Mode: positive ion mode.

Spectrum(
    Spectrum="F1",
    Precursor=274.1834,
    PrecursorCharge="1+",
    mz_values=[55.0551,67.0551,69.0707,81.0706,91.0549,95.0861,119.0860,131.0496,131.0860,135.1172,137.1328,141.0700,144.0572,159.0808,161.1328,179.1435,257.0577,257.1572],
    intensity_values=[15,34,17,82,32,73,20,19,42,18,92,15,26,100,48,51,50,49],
    ann=["C4H7+","C5H7+","C5H9+","C6H9+ (loss of C8H19NO2S)","C7H7+ (loss of C7H21NO2S)","C7H11+ (loss of C7H17NO2S)","C9H11+ (loss of C5H17NO2S)","","C10H11+ (loss of C4H17NO2S)","C10H15+ (loss of C4H13NO2S)","C10H17+ (loss of C4H11NO2S)","","","","C12H17+ (loss of C2H11NO2S)","C12H19O+ (loss of C2H9NOS)","",""]
)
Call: The ion is C14H28NO2S+. Confidence 0.96. tR 2.6 min.

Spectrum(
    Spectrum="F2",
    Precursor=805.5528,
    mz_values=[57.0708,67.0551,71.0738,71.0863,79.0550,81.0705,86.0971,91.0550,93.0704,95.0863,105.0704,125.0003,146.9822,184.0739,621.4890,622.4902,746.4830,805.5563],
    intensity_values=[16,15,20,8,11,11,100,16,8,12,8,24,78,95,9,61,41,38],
    ann=["C4H9+","C5H7+","","C5H11+","C6H7+","C6H9+","C5H12N+","C7H7+","C7H9+","C7H11+","C8H9+","C2H6O4P+","","C5H15NO4P+","","","","C45H78N2O8P+ precursor"]
)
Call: Ion formula probably C45H78N2O8P+. This ion alone may not settle the call. Confidence 0.64. tR 3.8 min.

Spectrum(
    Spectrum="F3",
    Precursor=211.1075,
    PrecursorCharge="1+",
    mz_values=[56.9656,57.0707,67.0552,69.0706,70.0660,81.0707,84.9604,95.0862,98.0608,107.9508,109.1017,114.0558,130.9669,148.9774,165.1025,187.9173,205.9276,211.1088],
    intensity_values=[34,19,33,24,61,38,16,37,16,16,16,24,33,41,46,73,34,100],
    ann=["","C4H9+ (loss of C6H6N2O3)","C5H7+ (loss of C5H8N2O3)","C5H9+ (loss of C5H6N2O3)","C4H8N+ (loss of C6H7NO3)","C6H9+ (loss of C4H6N2O3)","","C7H11+ (loss of C3H4N2O3)","C5H8NO+ (loss of C5H7NO2)","","C8H13+ (loss of C2H2N2O3)","C5H8NO2+ (loss of C5H7NO)","","","C9H13N2O+ (loss of CH2O2)","","","C10H15N2O3+ precursor"]
)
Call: Ion formula probably C10H15N2O3+. Confidence 0.84. tR 0.9 min.

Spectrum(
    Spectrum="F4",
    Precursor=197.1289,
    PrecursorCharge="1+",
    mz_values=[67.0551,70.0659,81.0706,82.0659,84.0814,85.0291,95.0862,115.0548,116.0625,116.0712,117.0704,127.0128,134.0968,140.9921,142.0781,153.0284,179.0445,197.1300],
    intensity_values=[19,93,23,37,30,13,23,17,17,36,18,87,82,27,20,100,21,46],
    ann=["C5H7+ (loss of C5H10N2O2)","C4H8N+ (loss of C6H9NO2)","C6H9+ (loss of C4H8N2O2)","C5H8N+ (loss of C5H9NO2)","C5H10N+ (loss of C5H7NO2)","C4H5O2+ (loss of C6H12N2)","C7H11+ (loss of C3H6N2O2)","C9H7+ (loss of CH10N2O2)","C9H8+•","C5H10NO2+ (loss of C5H7N)","C9H9+ (loss of CH8N2O2)","","C9H12N+ (loss of CH5NO2)","","","","","C10H17N2O2+ precursor"]
)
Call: Ion formula probably C10H17N2O2+. This spectrum alone may not be enough to confirm it. Confidence 0.71. tR 1.1 min.
Chance of each structure for C10H16N2O2 [M+H]+: alpha-Amino-1H-pyrrole-1-hexanoic acid, NC(CCCCn1cccc1)C(=O)O 22%; Amyclenomycin, NC1C=CC(CCC(N)C(=O)O)C=C1 7%; other 71%

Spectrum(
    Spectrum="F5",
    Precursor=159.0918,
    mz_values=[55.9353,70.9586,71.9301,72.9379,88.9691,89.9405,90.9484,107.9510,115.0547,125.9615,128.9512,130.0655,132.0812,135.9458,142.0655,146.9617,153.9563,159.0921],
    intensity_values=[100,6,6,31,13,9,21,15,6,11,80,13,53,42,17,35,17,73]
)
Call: Reads as inorganic or metal-containing ion. Confidence 0.80. tR 0.7 min.

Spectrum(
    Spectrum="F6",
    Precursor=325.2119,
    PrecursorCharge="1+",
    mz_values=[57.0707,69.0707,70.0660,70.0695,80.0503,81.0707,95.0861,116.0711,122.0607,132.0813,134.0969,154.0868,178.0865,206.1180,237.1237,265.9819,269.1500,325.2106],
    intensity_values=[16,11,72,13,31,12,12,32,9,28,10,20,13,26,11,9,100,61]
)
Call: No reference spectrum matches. Ranked ion formulas (unconfirmed): C17H29N2O4+, score 0.68. Assuming C17H29N2O4+: assigned ions: 269.1500 C13H21N2O4+, 237.1237 C12H17N2O3+, 206.1180 C12H16NO2+, 178.0865 C10H12NO2+, 154.0868 C8H12NO2+, 134.0969 C9H12N+, 132.0813 C9H10N+, 122.0607 C7H8NO+, 116.0711 C5H10NO2+, 95.0861 C7H11+, 81.0707 C6H9+, 80.0503 C5H6N+, 70.0660 C4H8N+, 69.0707 C5H9+, 57.0707 C4H9+. Losses from the precursor: C4H8 to 269.1500. tR 2.5 min.

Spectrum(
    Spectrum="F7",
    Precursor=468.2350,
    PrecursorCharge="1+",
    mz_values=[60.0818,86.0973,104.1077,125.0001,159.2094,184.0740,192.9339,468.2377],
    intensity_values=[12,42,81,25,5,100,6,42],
    ann=["C3H10N+","C5H12N+","C5H14NO+","C2H6O4P+","","C5H15NO4P+","","C20H39NO9P+ precursor"]
)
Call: A weak lead: LPC 12:2;O2, C20H38NO9P, [M+H]+. Confidence 0.76. tR 2.4 min.

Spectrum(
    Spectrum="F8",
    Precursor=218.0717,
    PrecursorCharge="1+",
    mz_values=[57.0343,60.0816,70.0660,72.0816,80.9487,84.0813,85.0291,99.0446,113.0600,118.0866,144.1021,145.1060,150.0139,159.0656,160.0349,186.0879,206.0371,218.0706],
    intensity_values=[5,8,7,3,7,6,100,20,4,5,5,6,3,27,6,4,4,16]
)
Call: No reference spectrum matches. No formula scored well. By mass alone: 85.0291 C4H5O2+, 70.0660 C4H8N+, 60.0816 C3H10N+. tR 0.4 min.

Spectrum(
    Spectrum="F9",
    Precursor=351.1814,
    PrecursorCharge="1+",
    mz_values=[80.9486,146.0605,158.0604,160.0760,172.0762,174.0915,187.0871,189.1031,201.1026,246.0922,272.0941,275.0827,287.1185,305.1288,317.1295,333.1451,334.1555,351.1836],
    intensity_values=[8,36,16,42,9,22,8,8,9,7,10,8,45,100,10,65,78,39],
    ann=["","C9H8NO+","C10H8NO+ (loss of C10H15N3O)","C10H10NO+ (loss of C10H13N3O)","C11H10NO+ (loss of C9H13N3O)","C11H12NO+ (loss of C9H11N3O)","C11H11N2O+ (loss of C9H12N2O)","C11H13N2O+ (loss of C9H10N2O)","C12H13N2O+ (loss of C8H10N2O)","C17H12NO+ (loss of C3H11N3O)","","","C19H15N2O+ (loss of CH8N2O)","","","","C20H20N3O2+ (loss of NH3)","C20H23N4O2+ precursor"]
)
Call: Ion C20H23N4O2+, likely [M+H]+ of C20H22N4O2; structure open. Confidence 0.91. tR 0.5 min.
Chance of each structure for C20H22N4O2 [M+H]+: NCCc1c[nH]c2ccc(O)c(-c3c(O)ccc4[nH]cc(CCN)c34)c12 35%; NCCc1cn(-c2c(O)ccc3[nH]cc(CCN)c23)c2ccc(O)cc12 8%; NCCc1c(-c2c(O)ccc3[nH]cc(CCN)c23)[nH]c2ccc(O)cc12 6%; other 51%

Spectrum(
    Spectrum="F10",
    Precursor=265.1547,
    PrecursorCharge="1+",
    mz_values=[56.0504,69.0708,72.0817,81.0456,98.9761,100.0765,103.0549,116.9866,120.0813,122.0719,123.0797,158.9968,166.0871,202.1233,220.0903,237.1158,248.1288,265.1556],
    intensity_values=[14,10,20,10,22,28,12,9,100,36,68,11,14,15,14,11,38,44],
    ann=["C3H6N+","C5H9+ (loss of C9H12N2O3)","C4H10N+ (loss of C10H11NO3)","C4H5N2+ (loss of C10H16O3)","","C5H10NO+ (loss of C9H11NO2)","C8H7+ (loss of C6H14N2O3)","","C8H10N+ (loss of C6H11NO3)","","","","C9H12NO2+ (loss of C5H9NO)","C13H16NO+ (loss of CH5NO2)","","","C14H18NO3+ (loss of NH3)","C14H21N2O3+ precursor"]
)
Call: Ion C14H21N2O3+, likely [M+H]+ of C14H20N2O3; structure open. Confidence 0.84. tR 2.1 min.
Chance of each structure for C14H20N2O3 [M+H]+: 2-(5-aminopentanoylamino)-3-phenylpropanoic acid, NCCCCC(=O)NC(Cc1ccccc1)C(=O)O 15%; 2-(4-aminopentanoylamino)-3-phenylpropanoic acid, CC(N)CCC(=O)NC(Cc1ccccc1)C(=O)O 8%; Phenamide, CC(C)(N)CC(=O)NC(Cc1ccccc1)C(=O)O 4%; other 73%

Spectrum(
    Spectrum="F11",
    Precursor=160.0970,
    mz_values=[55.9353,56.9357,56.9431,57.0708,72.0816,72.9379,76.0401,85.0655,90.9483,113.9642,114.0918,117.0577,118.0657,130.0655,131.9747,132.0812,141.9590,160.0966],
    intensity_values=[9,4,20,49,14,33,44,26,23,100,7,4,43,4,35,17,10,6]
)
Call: Ion C7H14NO3+, likely [M+H]+ of C7H13NO3; structure open. Much of the strong signal is not assigned to this ion. tR 1.5 min.

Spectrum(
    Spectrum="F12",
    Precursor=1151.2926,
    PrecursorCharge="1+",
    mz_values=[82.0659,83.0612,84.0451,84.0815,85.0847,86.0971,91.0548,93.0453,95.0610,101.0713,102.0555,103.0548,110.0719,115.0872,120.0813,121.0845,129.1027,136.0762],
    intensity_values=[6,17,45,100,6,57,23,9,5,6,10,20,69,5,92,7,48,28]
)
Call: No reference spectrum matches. No formula scored well. By mass alone: 136.0762 C8H10NO+, 129.1027 C6H13N2O+, 120.0813 C8H10N+, 115.0872 C5H11N2O+, 110.0719 C5H8N3+, 103.0548 C8H7+, 102.0555 C4H8NO2+, 101.0713 C4H9N2O+, 95.0610 C5H7N2+, 93.0453 C5H5N2+, 91.0548 C7H7+, 86.0971 C5H12N+, 84.0815 C5H10N+, 84.0451 C4H6NO+, 83.0612 C4H7N2+, 82.0659 C5H8N+. tR 6.0 min.

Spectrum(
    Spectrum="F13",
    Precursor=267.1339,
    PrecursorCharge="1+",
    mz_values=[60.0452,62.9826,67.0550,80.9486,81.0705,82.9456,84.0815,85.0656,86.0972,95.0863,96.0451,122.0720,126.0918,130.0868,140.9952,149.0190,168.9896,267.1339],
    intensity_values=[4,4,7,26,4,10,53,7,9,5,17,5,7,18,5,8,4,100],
    ann=["C2H6NO+","","C5H7+","","C6H9+ (loss of C7H10N2O4)","","C5H10N+ (loss of C8H9NO4)","C5H9O+ (loss of C8H10N2O3)","C5H12N+ (loss of C8H7NO4)","C7H11+ (loss of C6H8N2O4)","C5H6NO+ (loss of C8H13NO3)","","C7H12NO+ (loss of C6H7NO3)","C6H12NO2+ (loss of C7H7NO2)","","","","C13H19N2O4+ precursor"]
)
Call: Ion C13H19N2O4+, likely [M]+ of C13H19N2O4; structure open. Confidence 0.78. tR 0.5 min.
Chance of each structure for C13H19N2O4 [M]+: CC(=O)NC(CCCC[n+]1cccc(O)c1)C(=O)O (in silico) 23%; other 77%

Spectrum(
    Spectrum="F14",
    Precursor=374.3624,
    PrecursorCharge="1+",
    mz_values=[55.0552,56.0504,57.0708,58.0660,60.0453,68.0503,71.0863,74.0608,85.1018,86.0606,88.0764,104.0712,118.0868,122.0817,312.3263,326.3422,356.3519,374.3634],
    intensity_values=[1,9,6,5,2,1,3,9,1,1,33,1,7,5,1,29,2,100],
    ann=["","C3H6N+","C4H9+","C3H8N+","C2H6NO+","","C5H11+","C3H8NO+","","","C4H10NO+","","C5H12NO2+","C4H12NO3+","","C21H44NO+ (loss of CH4O2)","","C22H48NO3+ precursor"]
)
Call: Tentatively N,N-bis(2-hydroxyethyl)octadecan-1-amine oxide, CCCCCCCCCCCCCCCCCC[N+]([O-])(CCO)CCO or a related isomer (C22H47NO3, [M+H]+). Confidence 0.60. tR 3.0 min.
Chance of each structure for C22H47NO3 [M+H]+: N,N-bis(2-hydroxyethyl)octadecan-1-amine oxide, CCCCCCCCCCCCCCCCCC[N+]([O-])(CCO)CCO 60%; other 40%

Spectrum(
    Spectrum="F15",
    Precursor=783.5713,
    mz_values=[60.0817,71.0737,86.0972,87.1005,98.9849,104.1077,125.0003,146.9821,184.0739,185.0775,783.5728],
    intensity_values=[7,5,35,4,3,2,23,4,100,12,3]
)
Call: Ion formula probably C42H82NNaO8P+. Class: Glycerophospholipids. What was isolated is the M+1 isotope of that ion. Confidence 0.82. tR 4.4 min.

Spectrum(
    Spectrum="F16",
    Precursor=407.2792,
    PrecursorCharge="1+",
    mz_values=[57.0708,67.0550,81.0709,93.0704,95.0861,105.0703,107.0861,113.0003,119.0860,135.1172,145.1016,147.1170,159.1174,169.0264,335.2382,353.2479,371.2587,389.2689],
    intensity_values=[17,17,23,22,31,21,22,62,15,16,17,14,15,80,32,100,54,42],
    ann=["C4H9+","C5H7+","C6H9+","C7H9+","C7H11+","C8H9+","C8H11+","","C9H11+","C10H15+","C11H13+","C11H15+","C12H15+","","C24H31O+ (loss of H8O4)","C24H33O2+ (loss of 3 H2O)","C24H35O3+ (loss of 2 H2O)",""]
)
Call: Tentatively 3-alpha-7-beta-12-keto, CC(CCC(=O)O)C1CCC2C3C(O)CC4CC(O)CCC4(C)C3CC(=O)C12C or a related isomer (C24H38O5, [M+H]+). Class: Steroids and steroid derivatives. Confidence 0.64. tR 2.7 min.
Chance of each structure for C24H38O5 [M+H]+: 3-alpha-7-beta-12-keto, CC(CCC(=O)O)C1CCC2C3C(O)CC4CC(O)CCC4(C)C3CC(=O)C12C 20%; 3alpha,12beta-Dihydroxy-11-oxo-5beta-cholan-24-oic Acid, CC(CCC(=O)O)C1CCC2C3CCC4CC(O)CCC4(C)C3C(=O)C(O)C12C 4%; CC(CCC(=O)O)C1CC(=O)C2C3CCC4CC(O)CCC4(C)C3CC(O)C12C 4%; CC(CCC(=O)O)C1CCC2C3C(O)CC4CC(O)CCC4(C)C3C(=O)CC12C 4%; other 68%

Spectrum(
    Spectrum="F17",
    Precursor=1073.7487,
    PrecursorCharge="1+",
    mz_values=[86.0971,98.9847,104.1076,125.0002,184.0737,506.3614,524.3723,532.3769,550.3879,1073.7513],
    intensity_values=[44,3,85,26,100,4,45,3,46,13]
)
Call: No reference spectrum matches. No formula scored well. By mass alone: 104.1076 C5H14NO+, 86.0971 C5H12N+. tR 3.1 min.

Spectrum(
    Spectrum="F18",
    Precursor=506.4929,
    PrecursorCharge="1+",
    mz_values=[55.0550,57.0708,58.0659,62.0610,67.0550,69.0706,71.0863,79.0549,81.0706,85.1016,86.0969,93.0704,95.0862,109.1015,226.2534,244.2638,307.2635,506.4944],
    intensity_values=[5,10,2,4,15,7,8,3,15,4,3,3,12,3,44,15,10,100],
    ann=["C4H7+","C4H9+","C3H8N+","C2H8NO+","C5H7+","C5H9+","C5H11+","C6H7+","C6H9+","C6H13+","C5H12N+","C7H9+","C7H11+","C8H13+","C15H32N+","","","C33H64NO2+ precursor"]
)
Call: Ion C33H64NO2+, likely [M+H]+ of C33H63NO2; structure open. Confidence 0.85. tR 3.5 min.

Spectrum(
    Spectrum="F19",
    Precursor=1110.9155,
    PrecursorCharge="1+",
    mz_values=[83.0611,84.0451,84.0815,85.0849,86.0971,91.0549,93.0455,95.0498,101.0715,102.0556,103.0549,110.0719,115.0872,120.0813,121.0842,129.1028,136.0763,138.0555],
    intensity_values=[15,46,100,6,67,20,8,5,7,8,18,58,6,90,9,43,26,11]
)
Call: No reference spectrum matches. No formula scored well. By mass alone: 138.0555 C7H8NO2+, 136.0763 C8H10NO+, 129.1028 C6H13N2O+, 120.0813 C8H10N+, 115.0872 C5H11N2O+, 110.0719 C5H8N3+, 103.0549 C8H7+, 102.0556 C4H8NO2+, 101.0715 C4H9N2O+, 95.0498 C6H7O+, 93.0455 C5H5N2+, 91.0549 C7H7+, 86.0971 C5H12N+, 84.0815 C5H10N+, 84.0451 C4H6NO+, 83.0611 C4H7N2+. tR 6.0 min.

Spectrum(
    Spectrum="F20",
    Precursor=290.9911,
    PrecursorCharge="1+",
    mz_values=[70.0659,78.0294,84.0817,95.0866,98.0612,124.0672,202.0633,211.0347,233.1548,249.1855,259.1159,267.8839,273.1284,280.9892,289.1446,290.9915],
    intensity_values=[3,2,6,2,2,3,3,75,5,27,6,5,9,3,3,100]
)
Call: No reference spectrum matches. No formula scored well. Losses from the precursor: SO3 to 211.0347. By mass alone: 84.0817 C5H10N+. tR 2.1 min.

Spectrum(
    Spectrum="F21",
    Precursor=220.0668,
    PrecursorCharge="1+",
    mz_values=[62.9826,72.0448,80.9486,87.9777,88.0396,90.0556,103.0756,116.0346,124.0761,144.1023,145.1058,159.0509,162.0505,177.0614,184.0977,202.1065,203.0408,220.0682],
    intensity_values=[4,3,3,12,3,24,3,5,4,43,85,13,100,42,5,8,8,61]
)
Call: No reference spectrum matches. No formula scored well. Losses from the precursor: HNCO to 177.0614. tR 0.4 min.

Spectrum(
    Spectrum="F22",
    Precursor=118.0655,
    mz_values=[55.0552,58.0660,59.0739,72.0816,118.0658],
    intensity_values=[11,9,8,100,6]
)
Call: The ion is C8H8N+. Much of the strong signal is not assigned to this ion. tR 0.7 min.

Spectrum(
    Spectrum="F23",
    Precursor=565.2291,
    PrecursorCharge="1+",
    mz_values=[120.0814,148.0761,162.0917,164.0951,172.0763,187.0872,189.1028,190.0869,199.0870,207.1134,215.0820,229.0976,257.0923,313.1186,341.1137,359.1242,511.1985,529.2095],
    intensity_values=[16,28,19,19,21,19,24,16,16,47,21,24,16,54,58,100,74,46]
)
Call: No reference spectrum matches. Ranked ion formulas (unconfirmed): C29H33N4O8+, score 0.22. Losses from the precursor: 2 H2O to 529.2095. By mass alone: 120.0814 C8H10N+. tR 2.7 min.

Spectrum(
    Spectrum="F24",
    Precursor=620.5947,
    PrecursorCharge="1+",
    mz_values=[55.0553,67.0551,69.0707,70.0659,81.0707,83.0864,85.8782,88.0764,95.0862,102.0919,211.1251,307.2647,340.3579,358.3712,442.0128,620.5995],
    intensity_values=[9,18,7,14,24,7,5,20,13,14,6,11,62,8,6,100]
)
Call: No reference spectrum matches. No formula scored well. By mass alone: 102.0919 C5H12NO+, 95.0862 C7H11+, 88.0764 C4H10NO+, 83.0864 C6H11+, 81.0707 C6H9+, 70.0659 C4H8N+, 69.0707 C5H9+, 67.0551 C5H7+. tR 3.9 min.

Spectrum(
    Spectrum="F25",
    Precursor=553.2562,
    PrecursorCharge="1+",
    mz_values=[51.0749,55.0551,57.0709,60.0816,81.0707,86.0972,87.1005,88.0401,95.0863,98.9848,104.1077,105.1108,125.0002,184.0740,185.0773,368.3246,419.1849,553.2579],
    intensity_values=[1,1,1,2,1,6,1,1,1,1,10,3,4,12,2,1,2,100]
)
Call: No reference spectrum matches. No formula scored well. By mass alone: 104.1077 C5H14NO+, 95.0863 C7H11+, 88.0401 C3H6NO2+, 86.0972 C5H12N+, 81.0707 C6H9+, 60.0816 C3H10N+, 57.0709 C4H9+, 55.0551 C4H7+. tR 3.3 min.

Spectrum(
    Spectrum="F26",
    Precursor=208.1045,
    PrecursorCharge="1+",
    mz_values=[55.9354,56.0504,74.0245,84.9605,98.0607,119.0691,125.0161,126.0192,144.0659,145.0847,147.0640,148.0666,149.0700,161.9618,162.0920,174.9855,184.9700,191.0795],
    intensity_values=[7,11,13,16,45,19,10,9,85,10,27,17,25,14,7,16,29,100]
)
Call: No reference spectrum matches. No formula scored well. Losses from the precursor: NH3 to 191.0795. By mass alone: 98.0607 C5H8NO+, 74.0245 C2H4NO2+. tR 1.3 min.

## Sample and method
Organism: Mus musculus
MS platform: Q Exactive Plus
Latitude and longitude as deposited: 35.19 N, 97.44 W
Treatment: uninfected control
Method: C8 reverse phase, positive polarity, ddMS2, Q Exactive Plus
Health: healthy
Material: plasma
Extract: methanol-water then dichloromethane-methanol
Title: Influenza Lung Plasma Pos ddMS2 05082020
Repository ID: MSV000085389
